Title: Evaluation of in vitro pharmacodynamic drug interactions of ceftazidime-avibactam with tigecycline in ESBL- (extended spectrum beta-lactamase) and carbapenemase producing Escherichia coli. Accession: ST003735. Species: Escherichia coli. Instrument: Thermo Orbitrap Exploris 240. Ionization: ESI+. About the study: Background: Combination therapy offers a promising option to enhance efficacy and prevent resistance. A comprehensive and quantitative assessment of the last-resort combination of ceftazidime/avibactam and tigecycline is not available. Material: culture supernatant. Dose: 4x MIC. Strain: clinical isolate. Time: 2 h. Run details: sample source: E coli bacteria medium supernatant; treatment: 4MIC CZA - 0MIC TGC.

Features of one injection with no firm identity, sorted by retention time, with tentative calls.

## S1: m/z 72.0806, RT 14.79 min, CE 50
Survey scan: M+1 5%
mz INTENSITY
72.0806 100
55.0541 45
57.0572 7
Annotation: Ion formula C4H10N+; adduct and structure open. Possibly formed in the source. Confidence 1.00.
Peaks: 55.0541 = C4H7+; 72.0806 = precursor

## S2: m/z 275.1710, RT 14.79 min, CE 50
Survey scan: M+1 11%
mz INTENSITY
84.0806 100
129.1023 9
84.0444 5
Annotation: Tentatively Lys-Gln, NCCCCC(N)C(=O)NC(CCC(N)=O)C(=O)O or a related isomer (C11H22N4O4, [M+H]+). Class: Carboxylic acids and derivatives. Confidence 0.61.
Possible structures for C11H22N4O4 [M+H]+ (probability): Lys-Gln, NCCCCC(N)C(=O)NC(CCC(N)=O)C(=O)O, p=61%; none of these, p=39%
Peaks: 84.0444 = C4H6NO+; 84.0806 = C5H10N+; 129.1023 = C6H13N2O+

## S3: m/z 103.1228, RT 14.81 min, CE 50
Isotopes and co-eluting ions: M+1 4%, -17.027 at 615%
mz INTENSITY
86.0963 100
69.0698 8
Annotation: Best structure, with high confidence: Cadaverine, NCCCCCN (C5H14N2, [M+H]+). Class: Organonitrogen compounds. Confidence 0.91.
Possible structures for C5H14N2 [M+H]+ (probability): Cadaverine, NCCCCCN, p=91%; none of these, p=9%
Peaks: 86.0963 = C5H12N+

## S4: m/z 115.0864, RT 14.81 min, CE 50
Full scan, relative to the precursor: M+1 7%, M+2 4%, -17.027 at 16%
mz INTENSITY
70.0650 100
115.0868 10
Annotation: Ion formula C5H11N2O+; adduct and structure open. Class: Carboxylic acids and derivatives. Confidence 1.00.
Possible structures (probability): Ornithine, NCCCC(N)C(=O)O as [M+H-H2O]+, p=30%; prolinamide, NC(=O)C1CCCN1 as [M+H]+, p=6%; none of these, p=64%
Peaks: 70.0650 = C4H8N+; 115.0868 = precursor

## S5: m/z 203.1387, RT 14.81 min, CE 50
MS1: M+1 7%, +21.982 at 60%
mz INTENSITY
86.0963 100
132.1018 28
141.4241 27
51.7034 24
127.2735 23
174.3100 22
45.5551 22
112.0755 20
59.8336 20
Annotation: Ion C9H19N2O3+, likely [M+H]+ of C9H18N2O3; structure open. Class: Carboxylic acids and derivatives. Confidence 0.83.
Possible structures for C9H18N2O3 [M+H]+ (probability): Ala-Leu, CC(C)CC(NC(=O)C(C)N)C(=O)O, p=37%; Ala-Ile, CCC(C)C(NC(=O)C(C)N)C(=O)O, p=4%; none of these, p=59%
Peaks: 86.0963 = C5H12N+; 112.0755 = C6H10NO+; 132.1018 = C6H14NO2+

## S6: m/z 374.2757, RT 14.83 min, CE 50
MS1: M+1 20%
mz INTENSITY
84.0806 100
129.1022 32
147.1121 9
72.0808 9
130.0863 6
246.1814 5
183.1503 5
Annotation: Tentatively lysylvalyllysine, CC(C)C(NC(=O)C(N)CCCCN)C(=O)NC(CCCCN)C(=O)O or a related isomer (C17H35N5O4, [M+H]+). Class: Polypeptides. Confidence 0.52.
Possible structures for C17H35N5O4 [M+H]+ (probability): lysylvalyllysine, CC(C)C(NC(=O)C(N)CCCCN)C(=O)NC(CCCCN)C(=O)O, p=38%; none of these, p=62%
Peaks: 72.0808 = C4H10N+; 84.0806 = C5H10N+; 129.1022 = C6H13N2O+; 130.0863 = C6H12NO2+; 147.1121 = C6H15N2O2+; 246.1814 = C11H24N3O3+

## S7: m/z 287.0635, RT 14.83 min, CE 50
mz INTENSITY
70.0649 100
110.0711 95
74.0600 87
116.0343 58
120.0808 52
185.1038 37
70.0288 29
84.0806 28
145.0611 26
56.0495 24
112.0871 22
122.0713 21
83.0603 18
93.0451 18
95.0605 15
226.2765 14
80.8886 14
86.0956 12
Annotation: Ion C7H16N2O8P+, likely [M+H]+ of C7H15N2O8P; structure open. Class: Carboxylic acids and derivatives. This scan alone may not settle the call. Confidence 0.79. The spectrum may be mixed.
Possible structures for C7H15N2O8P [M+H]+ (probability): CC(O)C(N)C(=O)NC(COP(=O)(O)O)C(=O)O (in silico), p=12%; none of these, p=88%
Peaks: 56.0495 = C3H6N+; 70.0288 = C3H4NO+; 70.0649 = C4H8N+; 74.0600 = C3H8NO+; 83.0603 = C4H7N2+; 84.0806 = C5H10N+; 86.0956 = C5H12N+; 93.0451 = C5H5N2+; 95.0605 = C5H7N2+; 116.0343 = C4H6NO3+; 145.0611 = C5H9N2O3+

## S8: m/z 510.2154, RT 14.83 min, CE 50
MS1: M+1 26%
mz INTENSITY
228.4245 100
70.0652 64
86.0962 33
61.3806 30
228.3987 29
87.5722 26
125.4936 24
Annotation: Ion formula C18H36N7O6S2+; adduct and structure open. This scan alone may not settle the call. Much of the strong signal is not assigned to this ion.

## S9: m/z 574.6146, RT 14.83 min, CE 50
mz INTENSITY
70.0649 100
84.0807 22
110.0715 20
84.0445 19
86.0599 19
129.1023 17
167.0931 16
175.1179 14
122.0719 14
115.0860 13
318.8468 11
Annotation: Low-mass fragments fit 129.1023 C6H13N2O+, 115.0860 C5H11N2O+, 110.0715 C5H8N3+, 86.0599 C4H8NO+, 84.0807 C5H10N+, 84.0445 C4H6NO+, 70.0649 C4H8N+. Often a marker: 110.0715 (histidine immonium), 84.0807 (lysine or pipecolate immonium), 84.0445 (glutamate or glutamine fragment); isomers are possible. The spectrum may be mixed.

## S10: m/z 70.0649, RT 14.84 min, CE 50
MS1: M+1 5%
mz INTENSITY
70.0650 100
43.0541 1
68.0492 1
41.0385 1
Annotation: Ion formula C4H8N+; adduct and structure open. Possibly formed in the source. Confidence 0.99.
Peaks: 41.0385 = C3H5+; 43.0541 = C3H7+; 70.0650 = precursor

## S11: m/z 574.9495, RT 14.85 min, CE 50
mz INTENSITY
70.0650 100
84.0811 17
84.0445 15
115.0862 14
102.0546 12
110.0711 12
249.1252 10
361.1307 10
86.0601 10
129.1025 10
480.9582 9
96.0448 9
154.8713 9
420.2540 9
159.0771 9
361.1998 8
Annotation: Low-mass fragments fit 129.1025 C6H13N2O+, 115.0862 C5H11N2O+, 110.0711 C5H8N3+, 102.0546 C4H8NO2+, 86.0601 C4H8NO+, 84.0811 C5H10N+, 84.0445 C4H6NO+, 70.0650 C4H8N+. Often a marker: 84.0811 (lysine or pipecolate immonium), 70.0650 (proline immonium); isomers are possible. The spectrum may be mixed.

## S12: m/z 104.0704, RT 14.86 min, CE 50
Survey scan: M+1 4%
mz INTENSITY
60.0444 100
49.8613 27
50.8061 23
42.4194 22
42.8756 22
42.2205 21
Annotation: Ion formula C4H10NO2+; adduct and structure open. This scan alone may not settle the call. Much of the strong signal is not assigned to this ion.

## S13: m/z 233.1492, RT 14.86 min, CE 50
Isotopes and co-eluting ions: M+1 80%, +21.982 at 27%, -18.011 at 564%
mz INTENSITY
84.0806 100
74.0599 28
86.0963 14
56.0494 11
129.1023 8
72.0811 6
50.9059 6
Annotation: Low-mass fragments fit 129.1023 C6H13N2O+, 86.0963 C5H12N+, 84.0806 C5H10N+, 74.0599 C3H8NO+, 72.0811 C4H10N+, 56.0494 C3H6N+. Often a marker: 84.0806 (lysine or pipecolate immonium); isomers are possible. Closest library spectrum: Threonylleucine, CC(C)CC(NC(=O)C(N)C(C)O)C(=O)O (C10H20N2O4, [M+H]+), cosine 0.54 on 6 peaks; too weak to name it.

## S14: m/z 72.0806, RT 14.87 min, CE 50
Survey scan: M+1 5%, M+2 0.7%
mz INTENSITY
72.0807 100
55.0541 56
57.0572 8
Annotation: Ion formula C4H10N+; adduct and structure open. Possibly formed in the source. Confidence 1.00.
Peaks: 55.0541 = C4H7+; 72.0807 = precursor

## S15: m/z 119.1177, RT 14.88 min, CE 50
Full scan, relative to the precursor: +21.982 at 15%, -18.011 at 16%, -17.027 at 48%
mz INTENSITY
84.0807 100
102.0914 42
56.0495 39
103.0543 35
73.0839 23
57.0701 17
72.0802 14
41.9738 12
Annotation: Ion C5H15N2O+, likely [M+H]+ of C5H14N2O; structure open. Confidence 0.80.
Possible structures for C5H14N2O [M+H]+ (probability): 3-Hydroxycadaverine, NCCC(O)CCN, p=10%; 1,4-diaminopentan-3-ol, CC(N)C(O)CCN, p=4%; none of these, p=86%
Peaks: 56.0495 = C3H6N+; 57.0701 = C4H9+; 72.0802 = C4H10N+; 84.0807 = C5H10N+; 102.0914 = C5H12NO+

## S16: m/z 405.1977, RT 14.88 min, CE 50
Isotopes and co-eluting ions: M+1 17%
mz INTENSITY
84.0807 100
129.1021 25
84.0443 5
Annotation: Tentatively Lys-Glu-Glu, NCCCCC(N)C(=O)NC(CCC(=O)O)C(=O)NC(CCC(=O)O)C(=O)O or a related isomer (C16H28N4O8, [M+H]+). Confidence 0.51.
Possible structures for C16H28N4O8 [M+H]+ (probability): Lys-Glu-Glu, NCCCCC(N)C(=O)NC(CCC(=O)O)C(=O)NC(CCC(=O)O)C(=O)O, p=18%; Glu-Lys-Glu, NCCCCC(NC(=O)C(N)CCC(=O)O)C(=O)NC(CCC(=O)O)C(=O)O, p=6%; none of these, p=76%
Peaks: 84.0443 = C4H6NO+; 84.0807 = C5H10N+; 129.1021 = C6H13N2O+

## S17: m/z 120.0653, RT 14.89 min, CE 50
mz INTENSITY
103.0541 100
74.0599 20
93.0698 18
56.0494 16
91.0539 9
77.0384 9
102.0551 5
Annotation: Ion formula C4H10NO3+; adduct and structure open. The spectrum may be mixed.

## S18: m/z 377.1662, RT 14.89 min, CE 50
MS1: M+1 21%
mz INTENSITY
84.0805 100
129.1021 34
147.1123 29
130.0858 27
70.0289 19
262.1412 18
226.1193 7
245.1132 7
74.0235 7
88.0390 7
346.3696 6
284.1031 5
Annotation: Tentatively Lys-Asp-Asp, NCCCCC(N)C(=O)NC(CC(=O)O)C(=O)NC(CC(=O)O)C(=O)O or a related isomer (C14H24N4O8, [M+H]+). Confidence 0.50.
Peaks: 70.0289 = C3H4NO+; 74.0235 = C2H4NO2+; 84.0805 = C5H10N+; 88.0390 = C3H6NO2+; 129.1021 = C6H13N2O+; 130.0858 = C6H12NO2+; 147.1123 = C6H15N2O2+; 245.1132 = C10H17N2O5+

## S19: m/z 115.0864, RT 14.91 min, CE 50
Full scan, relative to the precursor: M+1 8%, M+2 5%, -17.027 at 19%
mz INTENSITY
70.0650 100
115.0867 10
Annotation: Ion formula C5H11N2O+; adduct and structure open. Class: Carboxylic acids and derivatives. Confidence 1.00.
Possible structures (probability): 3-aminopiperidin-2-one, NC1CCCNC1=O as [M+H]+, p=27%; Ornithine, NCCCC(N)C(=O)O as [M+H-H2O]+, p=27%; prolinamide, NC(=O)C1CCCN1 as [M+H]+, p=7%; none of these, p=39%
Peaks: 70.0650 = C4H8N+; 115.0867 = precursor

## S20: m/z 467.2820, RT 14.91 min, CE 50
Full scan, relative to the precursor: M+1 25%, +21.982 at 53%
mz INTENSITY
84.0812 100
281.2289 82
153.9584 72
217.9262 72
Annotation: Tentatively Seryl-lysine, NCCCCC(NC(=O)C(N)CO)C(=O)O or a related isomer (C9H19N3O4, [2M+H]+). Another ion of the same compound would help confirm this. Confidence 0.57.
Peaks: 84.0812 = C5H10N+; 281.2289 = C10H29N6O3+

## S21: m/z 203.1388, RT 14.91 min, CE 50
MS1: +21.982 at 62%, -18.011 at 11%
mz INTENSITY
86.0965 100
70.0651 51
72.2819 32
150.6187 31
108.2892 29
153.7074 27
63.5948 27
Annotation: Ion C9H19N2O3+, likely [M+H]+ of C9H18N2O3; structure open. Class: Carboxylic acids and derivatives. This scan alone may not settle the call. Confidence 0.85.
Possible structures for C9H18N2O3 [M+H]+ (probability): Ala-Ile, CCC(C)C(NC(=O)C(C)N)C(=O)O, p=38%; Ala-Leu, CC(C)CC(NC(=O)C(C)N)C(=O)O, p=4%; none of these, p=58%
Peaks: 70.0651 = C4H8N+; 86.0965 = C5H12N+

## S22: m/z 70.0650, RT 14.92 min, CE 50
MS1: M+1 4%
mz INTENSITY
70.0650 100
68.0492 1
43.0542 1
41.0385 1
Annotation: Ion formula C4H8N+; adduct and structure open. Possibly formed in the source. Confidence 0.99.
Peaks: 41.0385 = C3H5+; 43.0542 = C3H7+; 70.0650 = precursor
